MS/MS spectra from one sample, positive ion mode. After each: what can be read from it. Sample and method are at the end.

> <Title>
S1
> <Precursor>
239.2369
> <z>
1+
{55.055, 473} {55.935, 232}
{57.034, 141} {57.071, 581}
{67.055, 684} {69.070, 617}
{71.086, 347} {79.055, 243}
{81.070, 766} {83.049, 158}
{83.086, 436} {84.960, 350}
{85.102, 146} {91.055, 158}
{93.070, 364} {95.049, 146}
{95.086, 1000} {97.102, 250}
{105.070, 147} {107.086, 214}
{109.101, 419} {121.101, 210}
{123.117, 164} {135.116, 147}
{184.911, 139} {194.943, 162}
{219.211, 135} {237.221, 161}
C16H31O+; most likely C16H30O as [M+H]+. No structure assigned. Elutes at 102 s.
Ranked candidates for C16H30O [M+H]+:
hexadec-1-yn-3-ol, C#CC(O)CCCCCCCCCCCCC (0.11)
15-Hexadecenal, C=CCCCCCCCCCCCCCC=O (0.06)
Hexadec-8-en-2-one, CCCCCCCC=CCCCCCC(C)=O (0.03)
other (0.80)
Assigned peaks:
m/z 123.117 C9H15+ (C7H16O lost)
m/z 121.101 C9H13+ (C7H18O lost)
m/z 109.101 C8H13+ (C8H18O lost)
m/z 107.086 C8H11+ (C8H20O lost)
m/z 97.102 C7H13+ (C9H18O lost)
m/z 95.086 C7H11+ (C9H20O lost)
m/z 93.070 C7H9+ (C9H22O lost)
m/z 85.102 C6H13+ (C10H18O lost)
m/z 83.086 C6H11+ (C10H20O lost)
m/z 83.049 C5H7O+ (C11H24 lost)
m/z 81.070 C6H9+ (C10H22O lost)
m/z 79.055 C6H7+ (C10H24O lost)
m/z 71.086 C5H11+ (C11H20O lost)
m/z 69.070 C5H9+ (C11H22O lost)
m/z 67.055 C5H7+ (C11H24O lost)
m/z 57.071 C4H9+ (C12H22O lost)
m/z 57.034 C3H5O+ (C13H26 lost)
m/z 55.055 C4H7+ (C12H24O lost)

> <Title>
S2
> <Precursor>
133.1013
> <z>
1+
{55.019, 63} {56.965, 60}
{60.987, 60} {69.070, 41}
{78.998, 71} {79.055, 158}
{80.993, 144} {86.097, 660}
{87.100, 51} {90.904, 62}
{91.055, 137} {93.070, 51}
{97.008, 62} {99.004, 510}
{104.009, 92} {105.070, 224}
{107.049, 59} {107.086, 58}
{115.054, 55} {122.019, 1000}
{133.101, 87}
Neutral losses: C2H4 to 105.070, C3H6 to 91.055. Fragments with one fitting formula: 107.086 C8H11+, 105.070 C8H9+, 93.070 C7H9+, 91.055 C7H7+, 79.055 C6H7+. Elutes at 55 s.

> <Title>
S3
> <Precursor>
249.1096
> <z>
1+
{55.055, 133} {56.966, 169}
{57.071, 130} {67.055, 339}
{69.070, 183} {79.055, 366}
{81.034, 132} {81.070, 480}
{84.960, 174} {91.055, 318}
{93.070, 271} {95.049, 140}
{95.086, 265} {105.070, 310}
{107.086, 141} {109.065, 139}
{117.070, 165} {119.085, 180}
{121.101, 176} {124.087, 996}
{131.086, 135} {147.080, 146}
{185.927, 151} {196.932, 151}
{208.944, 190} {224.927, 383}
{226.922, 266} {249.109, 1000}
Tentative composition C12H18NaO4+. This scan alone may not settle the call. Elutes at 130 s.
Assigned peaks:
m/z 249.109 C12H18NaO4+ precursor
m/z 147.080 C10H11O+ (C2H7NaO3 lost)
m/z 131.086 C10H11+ (C2H7NaO4 lost)
m/z 121.101 C9H13+ (C3H5NaO4 lost)
m/z 119.085 C9H11+ (C3H7NaO4 lost)
m/z 117.070 C9H9+ (C3H9NaO4 lost)
m/z 109.065 C7H9O+ (C5H9NaO3 lost)
m/z 107.086 C8H11+ (C4H7NaO4 lost)
m/z 105.070 C8H9+ (C4H9NaO4 lost)
m/z 95.086 C7H11+ (C5H7NaO4 lost)
m/z 95.049 C6H7O+ (C6H11NaO3 lost)
m/z 93.070 C7H9+ (C5H9NaO4 lost)
m/z 91.055 C7H7+ (C5H11NaO4 lost)
m/z 81.070 C6H9+ (C6H9NaO4 lost)
m/z 81.034 C5H5O+ (C7H13NaO3 lost)
m/z 79.055 C6H7+ (C6H11NaO4 lost)
m/z 69.070 C5H9+ (C7H9NaO4 lost)
m/z 67.055 C5H7+ (C7H11NaO4 lost)
m/z 57.071 C4H9+ (C8H9NaO4 lost)
m/z 55.055 C4H7+ (C8H11NaO4 lost)

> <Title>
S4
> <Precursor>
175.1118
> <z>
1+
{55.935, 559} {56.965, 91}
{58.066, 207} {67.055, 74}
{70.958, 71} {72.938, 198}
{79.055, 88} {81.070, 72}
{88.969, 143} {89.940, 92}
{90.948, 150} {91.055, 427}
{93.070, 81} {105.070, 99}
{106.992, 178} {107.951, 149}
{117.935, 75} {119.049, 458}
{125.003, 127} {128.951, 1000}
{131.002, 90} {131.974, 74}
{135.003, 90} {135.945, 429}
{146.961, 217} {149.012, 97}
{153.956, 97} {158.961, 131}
Tentative composition C12H15O+. Another ion of the same compound would help confirm this. Much of the strong signal is not assigned to this ion. Elutes at 23 s.

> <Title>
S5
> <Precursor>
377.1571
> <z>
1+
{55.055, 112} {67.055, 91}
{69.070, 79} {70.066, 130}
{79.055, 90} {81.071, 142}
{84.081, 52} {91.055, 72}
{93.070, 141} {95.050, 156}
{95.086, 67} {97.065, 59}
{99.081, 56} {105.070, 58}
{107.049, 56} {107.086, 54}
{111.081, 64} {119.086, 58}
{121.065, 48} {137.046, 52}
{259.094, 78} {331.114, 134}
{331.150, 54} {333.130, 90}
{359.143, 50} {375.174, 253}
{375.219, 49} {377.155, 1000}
Fragments with one fitting formula: 121.065 C8H9O+, 119.086 C9H11+, 107.086 C8H11+, 107.049 C7H7O+, 105.070 C8H9+, 99.081 C6H11O+, 97.065 C6H9O+, 95.086 C7H11+, 95.050 C6H7O+, 93.070 C7H9+, 91.055 C7H7+, 84.081 C5H10N+, 81.071 C6H9+, 79.055 C6H7+, 70.066 C4H8N+, 69.070 C5H9+, 67.055 C5H7+, 55.055 C4H7+. Elutes at 145 s.

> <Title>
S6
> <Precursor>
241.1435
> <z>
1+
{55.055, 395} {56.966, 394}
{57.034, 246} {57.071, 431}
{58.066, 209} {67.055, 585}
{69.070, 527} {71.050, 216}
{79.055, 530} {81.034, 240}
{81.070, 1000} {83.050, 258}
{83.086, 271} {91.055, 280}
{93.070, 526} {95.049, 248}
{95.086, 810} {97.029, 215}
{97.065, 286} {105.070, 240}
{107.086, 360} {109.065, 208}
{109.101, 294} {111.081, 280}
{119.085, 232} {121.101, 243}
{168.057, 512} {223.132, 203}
C13H21O4+; most likely C13H20O4 as [M+H]+. No structure assigned. Elutes at 142 s.
Assigned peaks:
m/z 223.132 C13H19O3+ (H2O lost)
m/z 121.101 C9H13+ (C4H8O4 lost)
m/z 119.085 C9H11+ (C4H10O4 lost)
m/z 111.081 C7H11O+ (C6H10O3 lost)
m/z 109.101 C8H13+ (C5H8O4 lost)
m/z 109.065 C7H9O+ (C6H12O3 lost)
m/z 107.086 C8H11+ (C5H10O4 lost)
m/z 105.070 C8H9+ (C5H12O4 lost)
m/z 97.065 C6H9O+ (C7H12O3 lost)
m/z 97.029 C5H5O2+ (C8H16O2 lost)
m/z 95.086 C7H11+ (C6H10O4 lost)
m/z 95.049 C6H7O+ (C7H14O3 lost)
m/z 93.070 C7H9+ (C6H12O4 lost)
m/z 91.055 C7H7+ (C6H14O4 lost)
m/z 83.086 C6H11+ (C7H10O4 lost)
m/z 83.050 C5H7O+ (C8H14O3 lost)
m/z 81.070 C6H9+ (C7H12O4 lost)
m/z 81.034 C5H5O+ (C8H16O3 lost)
m/z 79.055 C6H7+ (C7H14O4 lost)
m/z 71.050 C4H7O+ (C9H14O3 lost)
m/z 69.070 C5H9+ (C8H12O4 lost)
m/z 67.055 C5H7+ (C8H14O4 lost)
m/z 57.071 C4H9+ (C9H12O4 lost)
m/z 57.034 C3H5O+ (C10H16O3 lost)
m/z 55.055 C4H7+ (C9H14O4 lost)

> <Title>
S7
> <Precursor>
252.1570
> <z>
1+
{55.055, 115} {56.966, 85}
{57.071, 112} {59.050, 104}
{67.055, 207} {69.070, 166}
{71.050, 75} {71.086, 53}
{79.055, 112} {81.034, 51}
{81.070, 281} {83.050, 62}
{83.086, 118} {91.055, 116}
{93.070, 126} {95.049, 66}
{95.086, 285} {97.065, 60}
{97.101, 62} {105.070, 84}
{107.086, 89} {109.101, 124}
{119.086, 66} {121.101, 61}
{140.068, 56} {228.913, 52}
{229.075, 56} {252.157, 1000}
Tentative composition C12H23NNaO3+. Another ion of the same compound would help confirm this. Elutes at 135 s.
Assigned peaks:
m/z 252.157 C12H23NNaO3+ precursor
m/z 140.068 C5H11NNaO2+ (C7H12O lost)
m/z 121.101 C9H13+ (C3H10NNaO3 lost)
m/z 119.086 C9H11+ (C3H12NNaO3 lost)
m/z 109.101 C8H13+ (C4H10NNaO3 lost)
m/z 107.086 C8H11+ (C4H12NNaO3 lost)
m/z 105.070 C8H9+ (C4H14NNaO3 lost)
m/z 97.101 C7H13+ (C5H10NNaO3 lost)
m/z 97.065 C6H9O+ (C6H14NNaO2 lost)
m/z 95.086 C7H11+ (C5H12NNaO3 lost)
m/z 95.049 C6H7O+ (C6H16NNaO2 lost)
m/z 93.070 C7H9+ (C5H14NNaO3 lost)
m/z 91.055 C7H7+ (C5H16NNaO3 lost)
m/z 83.086 C6H11+ (C6H12NNaO3 lost)
m/z 83.050 C5H7O+ (C7H16NNaO2 lost)
m/z 81.070 C6H9+ (C6H14NNaO3 lost)
m/z 81.034 C5H5O+ (C7H18NNaO2 lost)
m/z 79.055 C6H7+ (C6H16NNaO3 lost)
m/z 71.086 C5H11+ (C7H12NNaO3 lost)
m/z 71.050 C4H7O+ (C8H16NNaO2 lost)
m/z 69.070 C5H9+ (C7H14NNaO3 lost)
m/z 67.055 C5H7+ (C7H16NNaO3 lost)
m/z 59.050 C3H7O+ (C9H16NNaO2 lost)
m/z 57.071 C4H9+ (C8H14NNaO3 lost)
m/z 55.055 C4H7+ (C8H16NNaO3 lost)

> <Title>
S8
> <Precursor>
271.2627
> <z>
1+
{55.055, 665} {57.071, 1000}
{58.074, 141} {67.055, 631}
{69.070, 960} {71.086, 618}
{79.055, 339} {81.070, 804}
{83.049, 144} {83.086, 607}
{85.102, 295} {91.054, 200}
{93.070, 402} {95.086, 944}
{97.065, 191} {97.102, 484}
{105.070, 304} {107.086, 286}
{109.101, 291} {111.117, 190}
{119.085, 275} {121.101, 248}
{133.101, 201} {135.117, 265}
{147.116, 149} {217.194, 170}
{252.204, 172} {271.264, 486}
C17H35O2+; most likely C17H34O2 as [M+H]+. No structure assigned. Likely class: Fatty Acyls. This scan alone may not settle the call. Elutes at 8 s.
Assigned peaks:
m/z 271.264 C17H35O2+ precursor
m/z 135.117 C10H15+ (C7H20O2 lost)
m/z 121.101 C9H13+ (C8H22O2 lost)
m/z 111.117 C8H15+ (C9H20O2 lost)
m/z 109.101 C8H13+ (C9H22O2 lost)
m/z 107.086 C8H11+ (C9H24O2 lost)
m/z 97.102 C7H13+ (C10H22O2 lost)
m/z 97.065 C6H9O+ (C11H26O lost)
m/z 95.086 C7H11+ (C10H24O2 lost)
m/z 93.070 C7H9+ (C10H26O2 lost)
m/z 85.102 C6H13+ (C11H22O2 lost)
m/z 83.086 C6H11+ (C11H24O2 lost)
m/z 83.049 C5H7O+ (C12H28O lost)
m/z 81.070 C6H9+ (C11H26O2 lost)
m/z 79.055 C6H7+ (C11H28O2 lost)
m/z 71.086 C5H11+
m/z 69.070 C5H9+
m/z 67.055 C5H7+
m/z 57.071 C4H9+
m/z 55.055 C4H7+

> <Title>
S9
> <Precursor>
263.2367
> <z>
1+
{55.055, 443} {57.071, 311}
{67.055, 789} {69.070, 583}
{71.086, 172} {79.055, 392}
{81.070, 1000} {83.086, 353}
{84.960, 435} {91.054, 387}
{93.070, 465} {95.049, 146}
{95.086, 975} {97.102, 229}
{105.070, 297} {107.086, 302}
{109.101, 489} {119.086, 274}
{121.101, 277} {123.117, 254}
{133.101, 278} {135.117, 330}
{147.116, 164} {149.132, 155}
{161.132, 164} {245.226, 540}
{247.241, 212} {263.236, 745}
Ion formula C18H31O+; adduct and structure open. Likely class: Fatty Acyls. Elutes at 17 s.
Assigned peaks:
m/z 263.236 C18H31O+ precursor
m/z 245.226 C18H29+ (H2O lost)
m/z 161.132 C12H17+ (C6H14O lost)
m/z 149.132 C11H17+ (C7H14O lost)
m/z 147.116 C11H15+ (C7H16O lost)
m/z 135.117 C10H15+ (C8H16O lost)
m/z 133.101 C10H13+ (C8H18O lost)
m/z 123.117 C9H15+ (C9H16O lost)
m/z 121.101 C9H13+ (C9H18O lost)
m/z 119.086 C9H11+ (C9H20O lost)
m/z 109.101 C8H13+ (C10H18O lost)
m/z 107.086 C8H11+ (C10H20O lost)
m/z 105.070 C8H9+ (C10H22O lost)
m/z 97.102 C7H13+ (C11H18O lost)
m/z 95.086 C7H11+ (C11H20O lost)
m/z 95.049 C6H7O+ (C12H24 lost)
m/z 93.070 C7H9+ (C11H22O lost)
m/z 91.054 C7H7+ (C11H24O lost)
m/z 83.086 C6H11+ (C12H20O lost)
m/z 81.070 C6H9+ (C12H22O lost)
m/z 79.055 C6H7+ (C12H24O lost)
m/z 71.086 C5H11+ (C13H20O lost)
m/z 69.070 C5H9+ (C13H22O lost)
m/z 67.055 C5H7+ (C13H24O lost)
m/z 57.071 C4H9+
m/z 55.055 C4H7+

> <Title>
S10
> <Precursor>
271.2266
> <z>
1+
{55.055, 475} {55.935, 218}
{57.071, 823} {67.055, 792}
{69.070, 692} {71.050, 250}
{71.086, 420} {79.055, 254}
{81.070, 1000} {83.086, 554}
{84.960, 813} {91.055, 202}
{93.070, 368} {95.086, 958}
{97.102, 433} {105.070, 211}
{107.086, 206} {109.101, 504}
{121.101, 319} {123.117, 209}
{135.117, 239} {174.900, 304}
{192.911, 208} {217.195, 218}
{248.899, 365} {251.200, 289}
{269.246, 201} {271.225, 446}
Tentative composition C16H31O3+. Elutes at 28 s.
Assigned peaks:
m/z 271.225 C16H31O3+ precursor
m/z 217.195 C16H25+ (3 H2O lost)
m/z 135.117 C10H15+ (C6H16O3 lost)
m/z 123.117 C9H15+ (C7H16O3 lost)
m/z 121.101 C9H13+ (C7H18O3 lost)
m/z 109.101 C8H13+ (C8H18O3 lost)
m/z 107.086 C8H11+ (C8H20O3 lost)
m/z 105.070 C8H9+ (C8H22O3 lost)
m/z 97.102 C7H13+ (C9H18O3 lost)
m/z 95.086 C7H11+ (C9H20O3 lost)
m/z 93.070 C7H9+ (C9H22O3 lost)
m/z 91.055 C7H7+ (C9H24O3 lost)
m/z 83.086 C6H11+ (C10H20O3 lost)
m/z 81.070 C6H9+ (C10H22O3 lost)
m/z 79.055 C6H7+ (C10H24O3 lost)
m/z 71.086 C5H11+
m/z 71.050 C4H7O+
m/z 69.070 C5H9+
m/z 67.055 C5H7+
m/z 57.071 C4H9+
m/z 55.055 C4H7+

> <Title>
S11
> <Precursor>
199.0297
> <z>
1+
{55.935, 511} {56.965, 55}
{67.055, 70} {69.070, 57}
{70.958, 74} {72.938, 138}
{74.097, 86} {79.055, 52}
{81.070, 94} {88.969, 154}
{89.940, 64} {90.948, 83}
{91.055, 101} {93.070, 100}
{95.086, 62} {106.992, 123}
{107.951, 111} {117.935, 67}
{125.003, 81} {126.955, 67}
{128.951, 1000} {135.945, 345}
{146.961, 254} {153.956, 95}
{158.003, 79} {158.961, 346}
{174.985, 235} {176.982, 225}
Reads as inorganic or metal-containing ion. Elutes at 131 s.

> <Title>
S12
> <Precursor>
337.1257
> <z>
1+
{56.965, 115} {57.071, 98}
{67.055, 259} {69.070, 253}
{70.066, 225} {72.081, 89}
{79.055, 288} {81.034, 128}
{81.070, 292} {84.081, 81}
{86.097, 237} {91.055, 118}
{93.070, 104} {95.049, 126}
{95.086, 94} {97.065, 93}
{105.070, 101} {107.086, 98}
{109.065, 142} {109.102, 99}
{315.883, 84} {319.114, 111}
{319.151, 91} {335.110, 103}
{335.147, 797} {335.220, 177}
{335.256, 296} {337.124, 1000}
Fragments with one fitting formula: 109.102 C8H13+, 107.086 C8H11+, 105.070 C8H9+, 97.065 C6H9O+, 95.086 C7H11+, 95.049 C6H7O+, 93.070 C7H9+, 91.055 C7H7+, 86.097 C5H12N+, 84.081 C5H10N+, 81.070 C6H9+, 81.034 C5H5O+, 79.055 C6H7+, 72.081 C4H10N+, 70.066 C4H8N+, 69.070 C5H9+, 67.055 C5H7+, 57.071 C4H9+. Elutes at 133 s.

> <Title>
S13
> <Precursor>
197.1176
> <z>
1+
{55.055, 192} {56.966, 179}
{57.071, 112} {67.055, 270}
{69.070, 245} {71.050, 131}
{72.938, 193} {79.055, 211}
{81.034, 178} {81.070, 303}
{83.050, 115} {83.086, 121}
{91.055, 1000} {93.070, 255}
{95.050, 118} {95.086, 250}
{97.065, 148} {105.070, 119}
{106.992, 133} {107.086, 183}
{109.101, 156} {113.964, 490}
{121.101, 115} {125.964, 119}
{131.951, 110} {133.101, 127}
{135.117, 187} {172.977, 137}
Tentative composition C11H17O3+. This scan alone may not settle the call. Elutes at 145 s.
Assigned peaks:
m/z 135.117 C10H15+ (CH2O3 lost)
m/z 133.101 C10H13+ (CH2O2 + H2O lost)
m/z 121.101 C9H13+ (C2H4O3 lost)
m/z 109.101 C8H13+ (C3H4O3 lost)
m/z 107.086 C8H11+ (C3H6O3 lost)
m/z 105.070 C8H9+ (C3H8O3 lost)
m/z 97.065 C6H9O+ (C5H8O2 lost)
m/z 95.086 C7H11+ (C4H6O3 lost)
m/z 95.050 C6H7O+ (C5H10O2 lost)
m/z 93.070 C7H9+ (C4H8O3 lost)
m/z 91.055 C7H7+ (C4H10O3 lost)
m/z 83.086 C6H11+ (C5H6O3 lost)
m/z 83.050 C5H7O+ (C6H10O2 lost)
m/z 81.070 C6H9+ (C5H8O3 lost)
m/z 81.034 C5H5O+ (C6H12O2 lost)
m/z 79.055 C6H7+ (C5H10O3 lost)
m/z 71.050 C4H7O+ (C7H10O2 lost)
m/z 69.070 C5H9+ (C6H8O3 lost)
m/z 67.055 C5H7+ (C6H10O3 lost)
m/z 57.071 C4H9+ (C7H8O3 lost)
m/z 55.055 C4H7+ (C7H10O3 lost)

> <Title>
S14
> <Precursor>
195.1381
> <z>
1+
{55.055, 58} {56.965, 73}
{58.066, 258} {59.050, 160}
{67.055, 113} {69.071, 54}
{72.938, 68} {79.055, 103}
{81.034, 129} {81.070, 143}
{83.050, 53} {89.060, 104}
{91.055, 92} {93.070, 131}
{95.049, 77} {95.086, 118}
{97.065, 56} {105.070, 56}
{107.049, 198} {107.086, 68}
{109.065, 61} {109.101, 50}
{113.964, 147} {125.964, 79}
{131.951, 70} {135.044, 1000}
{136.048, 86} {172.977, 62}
C12H19O2+; most likely C12H18O2 as [M+H]+. No structure assigned. Elutes at 128 s.

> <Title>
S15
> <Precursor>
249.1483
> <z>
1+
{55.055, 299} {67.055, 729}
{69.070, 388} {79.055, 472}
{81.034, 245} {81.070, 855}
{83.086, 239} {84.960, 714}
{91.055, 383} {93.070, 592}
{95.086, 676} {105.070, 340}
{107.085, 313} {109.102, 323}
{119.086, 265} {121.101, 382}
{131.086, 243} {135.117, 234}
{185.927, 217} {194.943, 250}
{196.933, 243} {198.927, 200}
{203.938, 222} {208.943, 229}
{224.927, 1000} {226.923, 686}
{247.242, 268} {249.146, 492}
Tentative composition C15H21O3+. This spectrum alone may not be enough to confirm it. Elutes at 22 s.
Assigned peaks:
m/z 135.117 C10H15+ (C5H6O3 lost)
m/z 131.086 C10H11+ (C5H10O3 lost)
m/z 121.101 C9H13+ (C6H8O3 lost)
m/z 119.086 C9H11+ (C6H10O3 lost)
m/z 109.102 C8H13+ (C7H8O3 lost)
m/z 107.085 C8H11+ (C7H10O3 lost)
m/z 105.070 C8H9+ (C7H12O3 lost)
m/z 95.086 C7H11+ (C8H10O3 lost)
m/z 93.070 C7H9+ (C8H12O3 lost)
m/z 91.055 C7H7+ (C8H14O3 lost)
m/z 83.086 C6H11+ (C9H10O3 lost)
m/z 81.070 C6H9+ (C9H12O3 lost)
m/z 81.034 C5H5O+ (C10H16O2 lost)
m/z 79.055 C6H7+ (C9H14O3 lost)
m/z 69.070 C5H9+ (C10H12O3 lost)
m/z 67.055 C5H7+ (C10H14O3 lost)
m/z 55.055 C4H7+ (C11H14O3 lost)

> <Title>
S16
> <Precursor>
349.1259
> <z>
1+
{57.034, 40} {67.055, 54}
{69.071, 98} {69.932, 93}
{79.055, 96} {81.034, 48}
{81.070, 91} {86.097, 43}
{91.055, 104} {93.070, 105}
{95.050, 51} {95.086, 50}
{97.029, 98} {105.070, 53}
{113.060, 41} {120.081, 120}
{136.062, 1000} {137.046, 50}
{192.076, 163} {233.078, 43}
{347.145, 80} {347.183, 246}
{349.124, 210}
Fragments with one fitting formula: 137.046 C5H5N4O+, 120.081 C8H10N+, 105.070 C8H9+, 97.029 C5H5O2+, 95.050 C6H7O+, 93.070 C7H9+, 91.055 C7H7+, 81.070 C6H9+, 79.055 C6H7+, 69.071 C5H9+, 67.055 C5H7+. Elutes at 141 s.

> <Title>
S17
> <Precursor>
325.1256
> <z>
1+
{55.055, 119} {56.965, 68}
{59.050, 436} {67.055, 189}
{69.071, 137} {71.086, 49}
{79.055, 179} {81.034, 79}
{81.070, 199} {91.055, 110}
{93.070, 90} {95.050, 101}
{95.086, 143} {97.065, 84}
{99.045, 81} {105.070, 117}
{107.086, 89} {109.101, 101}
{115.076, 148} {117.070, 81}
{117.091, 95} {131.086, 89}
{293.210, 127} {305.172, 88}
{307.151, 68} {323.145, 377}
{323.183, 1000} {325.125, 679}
Fragments with one fitting formula: 131.086 C10H11+, 117.091 C6H13O2+, 117.070 C9H9+, 115.076 C6H11O2+, 109.101 C8H13+, 107.086 C8H11+, 105.070 C8H9+, 99.045 C5H7O2+, 97.065 C6H9O+, 95.086 C7H11+, 95.050 C6H7O+, 93.070 C7H9+, 91.055 C7H7+, 81.070 C6H9+, 81.034 C5H5O+, 79.055 C6H7+, 69.071 C5H9+, 67.055 C5H7+, 59.050 C3H7O+, 55.055 C4H7+. Elutes at 144 s.

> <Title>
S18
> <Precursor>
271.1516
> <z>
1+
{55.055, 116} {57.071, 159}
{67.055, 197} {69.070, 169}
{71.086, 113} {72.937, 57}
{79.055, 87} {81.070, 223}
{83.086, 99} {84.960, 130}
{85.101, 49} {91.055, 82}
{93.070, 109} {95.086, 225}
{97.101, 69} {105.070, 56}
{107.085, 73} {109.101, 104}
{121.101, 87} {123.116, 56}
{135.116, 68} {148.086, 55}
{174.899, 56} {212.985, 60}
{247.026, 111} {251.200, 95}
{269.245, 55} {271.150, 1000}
Fragments with one fitting formula: 121.101 C9H13+, 109.101 C8H13+, 107.085 C8H11+, 105.070 C8H9+, 97.101 C7H13+, 95.086 C7H11+, 93.070 C7H9+, 91.055 C7H7+, 85.101 C6H13+, 83.086 C6H11+, 81.070 C6H9+, 79.055 C6H7+, 71.086 C5H11+, 69.070 C5H9+, 67.055 C5H7+, 57.071 C4H9+, 55.055 C4H7+. Ranked ion formulas (unconfirmed): C18H23S+, score 0.19. Elutes at 135 s.

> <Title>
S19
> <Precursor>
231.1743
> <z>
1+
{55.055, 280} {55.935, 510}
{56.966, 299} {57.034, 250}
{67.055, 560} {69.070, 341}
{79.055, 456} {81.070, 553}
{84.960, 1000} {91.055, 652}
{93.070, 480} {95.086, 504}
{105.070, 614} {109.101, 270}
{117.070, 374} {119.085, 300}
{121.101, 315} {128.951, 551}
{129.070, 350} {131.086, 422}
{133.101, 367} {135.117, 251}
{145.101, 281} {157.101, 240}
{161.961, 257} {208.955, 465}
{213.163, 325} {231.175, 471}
Tentative composition C16H23O+. This spectrum alone may not be enough to confirm it. Elutes at 43 s.
Assigned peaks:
m/z 231.175 C16H23O+ precursor
m/z 213.163 C16H21+ (H2O lost)
m/z 157.101 C12H13+ (C4H10O lost)
m/z 145.101 C11H13+ (C5H10O lost)
m/z 135.117 C10H15+ (C6H8O lost)
m/z 133.101 C10H13+ (C6H10O lost)
m/z 131.086 C10H11+ (C6H12O lost)
m/z 129.070 C10H9+ (C6H14O lost)
m/z 121.101 C9H13+ (C7H10O lost)
m/z 119.085 C9H11+ (C7H12O lost)
m/z 117.070 C9H9+ (C7H14O lost)
m/z 109.101 C8H13+ (C8H10O lost)
m/z 105.070 C8H9+ (C8H14O lost)
m/z 95.086 C7H11+ (C9H12O lost)
m/z 93.070 C7H9+ (C9H14O lost)
m/z 91.055 C7H7+ (C9H16O lost)
m/z 81.070 C6H9+ (C10H14O lost)
m/z 79.055 C6H7+ (C10H16O lost)
m/z 69.070 C5H9+ (C11H14O lost)
m/z 67.055 C5H7+ (C11H16O lost)
m/z 57.034 C3H5O+ (C13H18 lost)
m/z 55.055 C4H7+ (C12H16O lost)

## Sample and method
Species: Mus musculus
Acquired on: Q Exactive
Study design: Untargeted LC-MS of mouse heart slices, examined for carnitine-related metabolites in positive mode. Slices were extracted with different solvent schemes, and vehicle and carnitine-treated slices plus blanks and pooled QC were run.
Sample: method: C8 column, positive mode, Q Exactive; extract: dichloromethane-methanol (3:1); material: heart slices
Project: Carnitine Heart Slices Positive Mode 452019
